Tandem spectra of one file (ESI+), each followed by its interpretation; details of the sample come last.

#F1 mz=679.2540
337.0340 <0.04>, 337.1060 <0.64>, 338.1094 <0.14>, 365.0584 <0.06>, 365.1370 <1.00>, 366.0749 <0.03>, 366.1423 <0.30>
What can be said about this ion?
Candidate ion formulas, none certain: C40H39O10+ (score 0.16, explains 85%). Elutes at 8.6 min.

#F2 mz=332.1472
149.0214 <0.12> <C8H5O3+>, 149.0583 <1.00> <C9H9O2+>, 150.0687 <0.15>, 151.0996 <0.10>, 165.1149 <0.10>, 272.2398 <0.09>, 308.8976 <0.06>, 330.1985 <0.12>
What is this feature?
Composition C18H22NO5+; not identified further. A better scan would help confirm this. Elutes at 8.0 min.
Possible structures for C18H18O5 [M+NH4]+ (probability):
Diethylene glycol dibenzoate, O=C(OCCOCCOC(=O)c1ccccc1)c1ccccc1: 30%
something else: 70%

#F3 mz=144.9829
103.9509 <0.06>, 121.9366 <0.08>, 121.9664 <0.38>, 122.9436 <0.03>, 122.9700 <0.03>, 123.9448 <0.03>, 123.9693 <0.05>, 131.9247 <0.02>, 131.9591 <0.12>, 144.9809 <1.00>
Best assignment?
Reads as inorganic or metal-containing ion. Elutes at 9.1 min.

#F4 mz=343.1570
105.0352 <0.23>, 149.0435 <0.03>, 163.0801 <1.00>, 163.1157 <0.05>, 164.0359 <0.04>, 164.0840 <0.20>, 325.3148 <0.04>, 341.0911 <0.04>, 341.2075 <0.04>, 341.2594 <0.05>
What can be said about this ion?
Composition C20H23O5+; not identified further. A better scan would help confirm this. Much of the strong signal is not assigned to this ion. Elutes at 7.7 min.

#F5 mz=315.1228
105.0266 <0.09>, 106.0376 <0.09>, 148.9962 <0.05>, 149.0583 <1.00> <C9H9O2+>, 150.0639 <0.11>, 151.0669 <0.03>, 171.1564 <0.04>, 181.2001 <0.05>, 313.2458 <0.06>
Annotation?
[M+H]+ of C18H18O5, probably Diethylene glycol dibenzoate, O=C(OCCOCCOC(=O)c1ccccc1)c1ccccc1. A better scan would help confirm this. Elutes at 7.9 min.
Possible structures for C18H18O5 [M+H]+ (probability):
Diethylene glycol dibenzoate, O=C(OCCOCCOC(=O)c1ccccc1)c1ccccc1: 87%
something else: 13%

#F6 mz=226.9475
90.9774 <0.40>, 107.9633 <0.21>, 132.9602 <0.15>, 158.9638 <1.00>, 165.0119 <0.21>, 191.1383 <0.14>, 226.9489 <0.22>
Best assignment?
Reads as inorganic or metal-containing ion. Elutes at 9.8 min.

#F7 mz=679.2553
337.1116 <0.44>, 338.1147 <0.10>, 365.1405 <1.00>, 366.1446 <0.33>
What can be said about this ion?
Candidate ion formulas, none certain: C33H43O15+ (score 0.31, explains 96%). Elutes at 9.0 min.

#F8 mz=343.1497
105.0361 <0.09>, 125.8782 <0.03>, 129.0346 <0.09> <C9H5O+>, 162.9716 <0.06>, 162.9928 <0.05>, 163.0760 <1.00> <C10H11O2+>, 164.0341 <0.07>, 164.0755 <0.21>, 165.0646 <0.07>, 216.9228 <0.06>, 274.7961 <0.06>, 309.2006 <0.07>, 327.2520 <0.05>, 341.0966 <0.05>, 341.1232 <0.04>, 341.2654 <0.06>, 341.3345 <0.04>
What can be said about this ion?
[M+H]+ of C20H22O5; best candidate, uncertain: Di(propylene glycol) dibenzoate, CC(COCC(C)OC(=O)c1ccccc1)OC(=O)c1ccccc1. Likely class: Benzene and substituted derivatives. A better scan would help confirm this. Elutes at 8.2 min.
Possible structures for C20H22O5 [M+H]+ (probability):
Di(propylene glycol) dibenzoate, CC(COCC(C)OC(=O)c1ccccc1)OC(=O)c1ccccc1: 54%
2-(2-benzoyloxypropoxy)propyl benzoate, CC(COC(=O)c1ccccc1)OCC(C)OC(=O)c1ccccc1: 9%
3-(3-benzoyloxypropoxy)propyl benzoate, O=C(OCCCOCCCOC(=O)c1ccccc1)c1ccccc1: 8%
2-(1-benzoyloxypropan-2-yloxy)propyl benzoate, CC(COC(=O)c1ccccc1)OC(C)COC(=O)c1ccccc1: 7%
something else: 22%

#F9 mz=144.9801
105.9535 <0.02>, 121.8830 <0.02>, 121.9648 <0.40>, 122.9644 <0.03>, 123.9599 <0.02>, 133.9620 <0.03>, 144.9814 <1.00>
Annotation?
Reads as inorganic or metal-containing ion. A better scan would help confirm this. Elutes at 9.6 min.

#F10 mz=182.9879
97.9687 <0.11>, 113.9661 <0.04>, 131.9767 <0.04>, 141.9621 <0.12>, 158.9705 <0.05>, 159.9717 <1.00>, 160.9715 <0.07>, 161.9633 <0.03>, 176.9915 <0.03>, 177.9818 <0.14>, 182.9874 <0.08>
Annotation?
Reads as inorganic or metal-containing ion. Elutes at 10.0 min.

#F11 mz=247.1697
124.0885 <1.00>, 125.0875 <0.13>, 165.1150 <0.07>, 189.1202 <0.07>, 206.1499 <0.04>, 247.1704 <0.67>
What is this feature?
Tentative composition C16H23O2+. A better scan would help confirm this. Elutes at 9.9 min.

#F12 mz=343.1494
105.0386 <0.11>, 163.0196 <0.06>, 163.0756 <1.00> <C10H11O2+>, 164.0726 <0.21>, 217.0738 <0.04>, 263.2080 <0.04>, 281.1497 <0.03>, 341.0521 <0.03>, 341.2651 <0.04>
Best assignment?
[M+H]+ of C20H22O5; best candidate, uncertain: Di(propylene glycol) dibenzoate, CC(COCC(C)OC(=O)c1ccccc1)OC(=O)c1ccccc1. Likely class: Benzene and substituted derivatives. A better scan would help confirm this. Elutes at 7.8 min.
Possible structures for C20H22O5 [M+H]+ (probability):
Di(propylene glycol) dibenzoate, CC(COCC(C)OC(=O)c1ccccc1)OC(=O)c1ccccc1: 55%
2-(2-benzoyloxypropoxy)propyl benzoate, CC(COC(=O)c1ccccc1)OCC(C)OC(=O)c1ccccc1: 9%
3-(3-benzoyloxypropoxy)propyl benzoate, O=C(OCCCOCCCOC(=O)c1ccccc1)c1ccccc1: 8%
2-(1-benzoyloxypropan-2-yloxy)propyl benzoate, CC(COC(=O)c1ccccc1)OC(C)COC(=O)c1ccccc1: 7%
something else: 21%

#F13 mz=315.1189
105.0289 <0.13>, 127.1119 <0.07> <C8H15O+>, 149.0596 <1.00> <C9H9O2+>, 269.8645 <0.04>, 295.2245 <0.06>
Best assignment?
Tentatively 2-[2-(2-prop-2-ynoxyethoxy)ethoxy]ethyl benzoate, C#CCOCCOCCOCCOC(=O)c1ccccc1 or a related isomer (C16H20O5, [M+Na]+). Elutes at 8.6 min.
Possible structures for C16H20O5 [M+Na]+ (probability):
2-[2-(2-prop-2-ynoxyethoxy)ethoxy]ethyl benzoate, C#CCOCCOCCOCCOC(=O)c1ccccc1: 30%
something else: 70%

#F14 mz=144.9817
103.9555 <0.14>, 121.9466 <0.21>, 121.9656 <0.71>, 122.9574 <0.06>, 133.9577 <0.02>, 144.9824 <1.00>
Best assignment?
Composition C5H2N2NaS+; not identified further. A better scan would help confirm this. Elutes at 9.7 min.

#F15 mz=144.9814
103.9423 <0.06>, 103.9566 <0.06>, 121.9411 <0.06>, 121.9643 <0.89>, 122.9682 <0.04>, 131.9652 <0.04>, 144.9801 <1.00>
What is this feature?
Reads as inorganic or metal-containing ion. Elutes at 9.1 min.

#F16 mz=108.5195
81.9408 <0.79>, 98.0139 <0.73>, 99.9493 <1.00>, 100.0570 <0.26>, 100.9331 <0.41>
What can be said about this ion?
Reads as inorganic or metal-containing ion. A better scan would help confirm this. Elutes at 10.0 min.

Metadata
MS platform: maXis
Run type: blank
Method: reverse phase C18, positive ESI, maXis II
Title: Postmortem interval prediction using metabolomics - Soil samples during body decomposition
